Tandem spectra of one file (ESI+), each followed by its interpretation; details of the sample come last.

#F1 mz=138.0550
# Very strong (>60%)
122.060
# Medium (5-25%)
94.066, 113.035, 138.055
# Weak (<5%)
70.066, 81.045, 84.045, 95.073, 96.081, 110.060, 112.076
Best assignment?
The ion is C7H8NO2+. Elutes at 1.7 min.

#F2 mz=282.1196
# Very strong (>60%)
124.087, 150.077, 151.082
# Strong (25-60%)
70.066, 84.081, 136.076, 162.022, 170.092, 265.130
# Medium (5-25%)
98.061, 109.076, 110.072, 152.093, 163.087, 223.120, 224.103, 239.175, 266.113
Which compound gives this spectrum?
Best ion formula, uncertain: C11H16N5O4+. Elutes at 1.7 min.
Annotated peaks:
  224.103 C10H14N3O3+ (CH2N2O lost)
  223.120 C10H15N4O2+ (CHNO2 lost)
  170.092 C7H12N3O2+
  163.087 C9H11N2O+
  152.093 C6H10N5+
  150.077 C6H8N5+
  136.076 C8H10NO+
  124.087 C6H10N3+
  110.072 C5H8N3+
  109.076 C6H9N2+
  98.061 C5H8NO+
  84.081 C5H10N+
  70.066 C4H8N+

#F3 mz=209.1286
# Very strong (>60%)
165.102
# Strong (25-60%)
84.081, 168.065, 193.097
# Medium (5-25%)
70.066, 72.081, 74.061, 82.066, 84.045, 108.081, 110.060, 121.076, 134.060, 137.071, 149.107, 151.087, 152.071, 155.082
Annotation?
Best ion formula, uncertain: C11H17N2O2+. A better scan would help confirm this. Elutes at 1.7 min.
Annotated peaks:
  193.097 C10H13N2O2+ (CH4 lost)
  165.102 C9H13N2O+ (C2H4O lost)
  155.082 C7H11N2O2+ (C4H6 lost)
  152.071 C8H10NO2+ (C3H7N lost)
  151.087 C8H11N2O+ (C3H6O lost)
  149.107 C9H13N2+ (C2H4O2 lost)
  137.071 C7H9N2O+ (C4H8O lost)
  134.060 C8H8NO+ (C3H9NO lost)
  121.076 C7H9N2+ (C4H8O2 lost)
  110.060 C6H8NO+ (C5H9NO lost)
  108.081 C7H10N+
  84.081 C5H10N+
  84.045 C4H6NO+
  82.066 C5H8N+
  74.061 C3H8NO+
  72.081 C4H10N+
  70.066 C4H8N+

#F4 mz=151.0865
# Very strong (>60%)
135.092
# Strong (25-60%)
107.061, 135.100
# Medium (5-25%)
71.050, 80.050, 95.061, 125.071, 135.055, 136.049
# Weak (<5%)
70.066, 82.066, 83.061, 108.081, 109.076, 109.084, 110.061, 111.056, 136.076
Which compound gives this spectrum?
The ion is C8H11N2O+. Elutes at 1.7 min.

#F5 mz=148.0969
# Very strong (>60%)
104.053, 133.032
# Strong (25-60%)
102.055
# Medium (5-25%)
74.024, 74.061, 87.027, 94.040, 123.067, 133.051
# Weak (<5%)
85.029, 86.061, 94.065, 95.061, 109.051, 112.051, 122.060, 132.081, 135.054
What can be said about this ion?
The ion is C6H14NO3+. Much of the strong signal is not assigned to this ion. Elutes at 1.8 min.

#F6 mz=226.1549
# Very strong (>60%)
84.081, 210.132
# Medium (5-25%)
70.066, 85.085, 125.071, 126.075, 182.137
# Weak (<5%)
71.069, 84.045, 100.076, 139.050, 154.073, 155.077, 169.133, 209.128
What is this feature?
C11H20N3O2+; most likely C11H19N3O2 as [M+H]+. No structure assigned. A better scan would help confirm this. Elutes at 1.8 min.
Possible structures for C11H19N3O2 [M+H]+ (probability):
  NCCCCC1NC(=O)C2CCCN2C1=O 30%
  something else 70%
Annotated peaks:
  209.128 C11H17N2O2+ (NH3 lost)
  125.071 C6H9N2O+
  84.081 C5H10N+
  70.066 C4H8N+

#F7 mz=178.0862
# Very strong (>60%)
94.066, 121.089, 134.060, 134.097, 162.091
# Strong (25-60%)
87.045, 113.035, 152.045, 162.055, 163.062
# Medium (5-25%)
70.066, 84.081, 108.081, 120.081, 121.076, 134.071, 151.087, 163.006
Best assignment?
C10H12NO2+; most likely C10H11NO2 as [M+H]+. No structure assigned. Elutes at 1.8 min.
Annotated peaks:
  162.055 C9H8NO2+ (CH4 lost)
  134.097 C9H12N+ (CO2 lost)
  134.060 C8H8NO+ (C2H4O lost)
  121.089 C8H11N+•
  120.081 C8H10N+ (C2H2O2 lost)
  108.081 C7H10N+ (C3H2O2 lost)
  94.066 C6H8N+ (C4H4O2 lost)
  87.045 C4H7O2+ (C6H5N lost)
  70.066 C4H8N+

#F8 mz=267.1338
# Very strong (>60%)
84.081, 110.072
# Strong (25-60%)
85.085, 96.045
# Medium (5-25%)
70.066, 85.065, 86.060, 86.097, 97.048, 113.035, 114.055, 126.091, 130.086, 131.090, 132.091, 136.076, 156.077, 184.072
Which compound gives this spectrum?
Best ion formula, uncertain: C13H19N2O4+. Elutes at 1.8 min.
Annotated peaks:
  136.076 C8H10NO+
  130.086 C6H12NO2+
  126.091 C7H12NO+
  114.055 C5H8NO2+
  113.035 C4H5N2O2+
  96.045 C5H6NO+
  86.097 C5H12N+
  86.060 C4H8NO+
  85.065 C5H9O+
  84.081 C5H10N+
  70.066 C4H8N+

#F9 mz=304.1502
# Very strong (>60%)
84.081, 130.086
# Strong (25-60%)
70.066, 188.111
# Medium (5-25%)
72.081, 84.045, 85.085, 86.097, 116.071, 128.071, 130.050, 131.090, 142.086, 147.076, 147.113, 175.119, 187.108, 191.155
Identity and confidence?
C12H22N3O6+; most likely C12H21N3O6 as [M+H]+. No structure assigned. Elutes at 1.8 min.
Annotated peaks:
  187.108 C8H15N2O3+
  147.113 C6H15N2O2+
  147.076 C5H11N2O3+
  142.086 C7H12NO2+
  130.086 C6H12NO2+
  130.050 C5H8NO3+
  128.071 C6H10NO2+
  116.071 C5H10NO2+
  86.097 C5H12N+
  84.081 C5H10N+
  84.045 C4H6NO+
  72.081 C4H10N+
  70.066 C4H8N+

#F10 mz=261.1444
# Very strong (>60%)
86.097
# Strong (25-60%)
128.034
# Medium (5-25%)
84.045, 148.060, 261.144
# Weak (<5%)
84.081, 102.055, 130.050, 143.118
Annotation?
[M+H]+ of C11H20N2O5; probably Leu-Glu, CC(C)CC(N)C(=O)NC(CCC(=O)O)C(=O)O or a near isomer. Likely class: Carboxylic acids and derivatives. Elutes at 1.8 min.
Possible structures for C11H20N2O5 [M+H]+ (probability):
  Leu-Glu, CC(C)CC(N)C(=O)NC(CCC(=O)O)C(=O)O 71%
  something else 29%
Annotated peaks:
  261.144 precursor
  148.060 C5H10NO4+
  128.034 C5H6NO3+
  86.097 C5H12N+
  84.045 C4H6NO+

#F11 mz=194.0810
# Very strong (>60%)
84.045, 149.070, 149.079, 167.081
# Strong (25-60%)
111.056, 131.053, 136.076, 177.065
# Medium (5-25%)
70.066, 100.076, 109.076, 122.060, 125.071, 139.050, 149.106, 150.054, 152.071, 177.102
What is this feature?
C10H12NO3+; most likely C10H11NO3 as [M+H]+. No structure assigned. Much of the strong signal is not assigned to this ion. Elutes at 1.8 min.

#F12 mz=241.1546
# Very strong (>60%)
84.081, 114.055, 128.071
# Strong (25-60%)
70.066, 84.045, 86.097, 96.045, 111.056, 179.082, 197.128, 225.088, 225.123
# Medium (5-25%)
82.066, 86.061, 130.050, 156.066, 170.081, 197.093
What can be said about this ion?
C12H21N2O3+; most likely C12H20N2O3 as [M+H]+. No structure assigned. Elutes at 1.9 min.
Annotated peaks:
  197.128 C10H17N2O2+ (C2H4O lost)
  197.093 C9H13N2O3+ (C3H8 lost)
  179.082 C9H11N2O2+ (C3H10O lost)
  170.081 C8H12NO3+ (C4H9N lost)
  156.066 C7H10NO3+ (C5H11N lost)
  130.050 C5H8NO3+
  128.071 C6H10NO2+
  114.055 C5H8NO2+
  111.056 C5H7N2O+
  96.045 C5H6NO+
  86.097 C5H12N+
  86.061 C4H8NO+
  84.081 C5H10N+
  84.045 C4H6NO+
  82.066 C5H8N+
  70.066 C4H8N+

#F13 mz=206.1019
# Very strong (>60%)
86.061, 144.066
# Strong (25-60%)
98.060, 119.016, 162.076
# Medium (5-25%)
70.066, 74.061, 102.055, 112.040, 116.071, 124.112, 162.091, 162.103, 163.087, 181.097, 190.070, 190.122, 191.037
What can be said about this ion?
Best ion formula, uncertain: C8H16NO5+. Elutes at 1.9 min.
Annotated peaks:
  162.076 C6H12NO4+ (C2H4O lost)
  144.066 C6H10NO3+ (C2H6O2 lost)
  116.071 C5H10NO2+ (C3H6O3 lost)
  112.040 C5H6NO2+ (C3H10O3 lost)
  102.055 C4H8NO2+
  98.060 C5H8NO+
  86.061 C4H8NO+
  74.061 C3H8NO+
  70.066 C4H8N+

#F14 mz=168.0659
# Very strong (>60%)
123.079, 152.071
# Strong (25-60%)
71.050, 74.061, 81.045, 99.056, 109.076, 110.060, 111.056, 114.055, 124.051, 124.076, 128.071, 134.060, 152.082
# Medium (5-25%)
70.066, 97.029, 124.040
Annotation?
Best ion formula, uncertain: C8H10NO3+. Elutes at 1.9 min.

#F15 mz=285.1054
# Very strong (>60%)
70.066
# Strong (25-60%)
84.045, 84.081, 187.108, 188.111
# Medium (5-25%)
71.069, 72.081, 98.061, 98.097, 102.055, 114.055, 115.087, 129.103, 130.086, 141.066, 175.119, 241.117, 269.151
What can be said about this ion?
Best ion formula, uncertain: C10H18N2NaO6+. Another ion of the same compound would help confirm this. Elutes at 1.9 min.
Annotated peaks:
  187.108 C8H15N2O3+ (C2H3NaO3 lost)
  141.066 C6H9N2O2+
  130.086 C6H12NO2+
  129.103 C6H13N2O+
  115.087 C5H11N2O+
  114.055 C5H8NO2+
  102.055 C4H8NO2+
  98.097 C6H12N+
  98.061 C5H8NO+
  84.081 C5H10N+
  84.045 C4H6NO+
  72.081 C4H10N+
  70.066 C4H8N+

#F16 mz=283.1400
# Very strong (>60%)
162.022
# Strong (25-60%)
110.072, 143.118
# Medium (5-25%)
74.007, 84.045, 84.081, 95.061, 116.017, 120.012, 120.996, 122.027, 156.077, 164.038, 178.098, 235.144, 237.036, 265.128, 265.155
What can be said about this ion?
Formula candidates: C12H19N4O4+ (score 0.67, explains 46%). If right, neutral C12H18N4O4, [M+H]+. If C12H19N4O4+: peaks explained: 178.098 C9H12N3O+, 156.077 C6H10N3O2+, 143.118 C7H15N2O+, 110.072 C5H8N3+, 95.061 C5H7N2+, 84.081 C5H10N+, 84.045 C4H6NO+. Elutes at 1.9 min.

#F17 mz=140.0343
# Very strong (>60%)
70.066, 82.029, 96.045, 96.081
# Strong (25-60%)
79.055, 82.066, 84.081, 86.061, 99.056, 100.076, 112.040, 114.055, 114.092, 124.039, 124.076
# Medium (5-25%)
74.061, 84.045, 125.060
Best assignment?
Best ion formula, uncertain: C6H6NO3+. A better scan would help confirm this. Much of the strong signal is not assigned to this ion. Elutes at 1.9 min.

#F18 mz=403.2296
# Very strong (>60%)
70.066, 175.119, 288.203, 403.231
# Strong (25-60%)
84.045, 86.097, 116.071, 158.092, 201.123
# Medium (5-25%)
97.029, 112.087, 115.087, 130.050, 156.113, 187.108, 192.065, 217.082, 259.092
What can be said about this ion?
Tentatively aspartylleucylarginine, CC(C)CC(NC(=O)C(N)CC(=O)O)C(=O)NC(CCCN=C(N)N)C(=O)O or a related isomer (C16H30N6O6, [M+H]+). Likely class: Polypeptides. Elutes at 1.9 min.
Possible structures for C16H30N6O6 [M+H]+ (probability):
  aspartylleucylarginine, CC(C)CC(NC(=O)C(N)CC(=O)O)C(=O)NC(CCCN=C(N)N)C(=O)O 29%
  Asp-Ile-Arg, CCC(C)C(NC(=O)C(N)CC(=O)O)C(=O)NC(CCCN=C(N)N)C(=O)O 10%
  something else 61%
Annotated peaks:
  403.231 precursor
  288.203 C12H26N5O3+
  217.082 C8H13N2O5+
  201.123 C9H17N2O3+
  192.065 C10H10NO3+
  187.108 C8H15N2O3+
  175.119 C6H15N4O2+
  158.092 C6H12N3O2+
  156.113 C7H14N3O+
  130.050 C5H8NO3+
  116.071 C5H10NO2+
  115.087 C5H11N2O+
  112.087 C5H10N3+
  97.029 C5H5O2+
  86.097 C5H12N+
  84.045 C4H6NO+
  70.066 C4H8N+

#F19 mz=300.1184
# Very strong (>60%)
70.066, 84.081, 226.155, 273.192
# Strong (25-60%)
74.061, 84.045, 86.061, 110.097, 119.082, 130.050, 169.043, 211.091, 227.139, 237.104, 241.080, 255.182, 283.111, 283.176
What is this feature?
Best ion formula, uncertain: C12H18N3O6+. A better scan would help confirm this. Elutes at 1.9 min.
Annotated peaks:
  130.050 C5H8NO3+
  119.082 C4H11N2O2+
  110.097 C7H12N+
  86.061 C4H8NO+
  84.081 C5H10N+
  84.045 C4H6NO+
  74.061 C3H8NO+
  70.066 C4H8N+

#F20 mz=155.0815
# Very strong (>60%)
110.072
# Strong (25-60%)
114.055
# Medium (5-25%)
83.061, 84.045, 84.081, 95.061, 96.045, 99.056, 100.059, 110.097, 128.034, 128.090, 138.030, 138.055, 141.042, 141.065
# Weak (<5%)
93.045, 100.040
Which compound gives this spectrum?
The ion is C7H11N2O2+. Elutes at 1.9 min.

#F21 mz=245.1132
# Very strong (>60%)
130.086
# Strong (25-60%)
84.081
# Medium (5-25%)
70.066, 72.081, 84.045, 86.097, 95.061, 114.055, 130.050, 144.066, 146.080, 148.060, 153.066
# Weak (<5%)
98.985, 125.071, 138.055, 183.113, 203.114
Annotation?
Best ion formula, uncertain: C10H17N2O5+. Elutes at 2.0 min.
Annotated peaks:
  183.113 C9H15N2O2+ (CH2O3 lost)
  153.066 C7H9N2O2+ (C3H8O3 lost)
  148.060 C5H10NO4+ (C5H7NO lost)
  144.066 C6H10NO3+
  138.055 C7H8NO2+
  130.086 C6H12NO2+
  130.050 C5H8NO3+
  125.071 C6H9N2O+
  114.055 C5H8NO2+
  95.061 C5H7N2+
  86.097 C5H12N+
  84.081 C5H10N+
  84.045 C4H6NO+
  72.081 C4H10N+
  70.066 C4H8N+

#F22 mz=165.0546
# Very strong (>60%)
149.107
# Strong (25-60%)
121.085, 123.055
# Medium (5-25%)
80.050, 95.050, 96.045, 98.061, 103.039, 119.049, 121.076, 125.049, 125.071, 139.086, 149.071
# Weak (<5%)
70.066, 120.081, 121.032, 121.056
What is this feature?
The ion is C9H9O3+. A better scan would help confirm this. Much of the strong signal is not assigned to this ion. Elutes at 2.0 min.

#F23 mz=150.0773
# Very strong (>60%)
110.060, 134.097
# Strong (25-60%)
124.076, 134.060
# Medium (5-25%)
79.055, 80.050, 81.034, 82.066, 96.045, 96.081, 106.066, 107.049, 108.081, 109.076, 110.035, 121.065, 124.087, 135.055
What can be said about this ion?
The ion is C6H8N5+. A better scan would help confirm this. Much of the strong signal is not assigned to this ion. Elutes at 2.0 min.

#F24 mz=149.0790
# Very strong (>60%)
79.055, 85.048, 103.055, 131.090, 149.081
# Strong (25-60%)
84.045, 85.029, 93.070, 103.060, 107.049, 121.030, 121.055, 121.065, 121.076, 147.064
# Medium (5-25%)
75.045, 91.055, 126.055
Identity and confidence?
No confident match or formula. Elutes at 2.1 min.

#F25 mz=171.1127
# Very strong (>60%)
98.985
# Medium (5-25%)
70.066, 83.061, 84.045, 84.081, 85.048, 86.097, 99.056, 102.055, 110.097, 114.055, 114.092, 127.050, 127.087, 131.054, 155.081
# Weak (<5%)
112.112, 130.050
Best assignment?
Best ion formula, uncertain: C8H15N2O2+. Elutes at 2.1 min.
Annotated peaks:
  155.081 C7H11N2O2+ (CH4 lost)
  127.087 C6H11N2O+ (C2H4O lost)
  127.050 C5H7N2O2+ (C3H8 lost)
  114.092 C6H12NO+ (C2H3NO lost)
  114.055 C5H8NO2+ (C3H7N lost)
  112.112 C7H14N+ (CHNO2 lost)
  110.097 C7H12N+ (CH3NO2 lost)
  102.055 C4H8NO2+ (C4H7N lost)
  99.056 C4H7N2O+ (C4H8O lost)
  86.097 C5H12N+ (C3H3NO2 lost)
  84.081 C5H10N+ (C3H5NO2 lost)
  84.045 C4H6NO+ (C4H9NO lost)
  83.061 C4H7N2+ (C4H8O2 lost)
  70.066 C4H8N+

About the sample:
Species named by the depositors: Streptomyces
Mass spectrometer: Q Exactive
Run details: genotype: wild type; medium: SY; extract: methanol
Project: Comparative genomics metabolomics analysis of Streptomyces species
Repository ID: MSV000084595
